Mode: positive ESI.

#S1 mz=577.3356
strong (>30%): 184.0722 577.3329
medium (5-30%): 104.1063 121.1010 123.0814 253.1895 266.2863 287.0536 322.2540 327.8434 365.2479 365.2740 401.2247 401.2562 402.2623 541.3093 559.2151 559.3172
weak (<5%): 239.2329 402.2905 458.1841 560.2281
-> By mass alone: 121.1010 C9H13+, 104.1063 C5H14NO+.

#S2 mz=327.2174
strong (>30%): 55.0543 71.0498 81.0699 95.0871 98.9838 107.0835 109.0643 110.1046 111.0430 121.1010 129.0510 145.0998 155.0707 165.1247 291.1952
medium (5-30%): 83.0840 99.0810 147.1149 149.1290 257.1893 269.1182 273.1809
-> By mass alone: 155.0707 C8H11O3+, 121.1010 C9H13+, 81.0699 C6H9+.

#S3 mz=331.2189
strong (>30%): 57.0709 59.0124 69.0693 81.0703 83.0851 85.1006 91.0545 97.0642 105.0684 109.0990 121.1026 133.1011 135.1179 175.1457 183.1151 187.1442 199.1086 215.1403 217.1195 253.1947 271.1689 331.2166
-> By mass alone: 83.0851 C6H11+, 81.0703 C6H9+, 69.0693 C5H9+.

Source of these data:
Source: Homo sapiens
Instrument: 6545 Q-TOF LC/MS
Dataset: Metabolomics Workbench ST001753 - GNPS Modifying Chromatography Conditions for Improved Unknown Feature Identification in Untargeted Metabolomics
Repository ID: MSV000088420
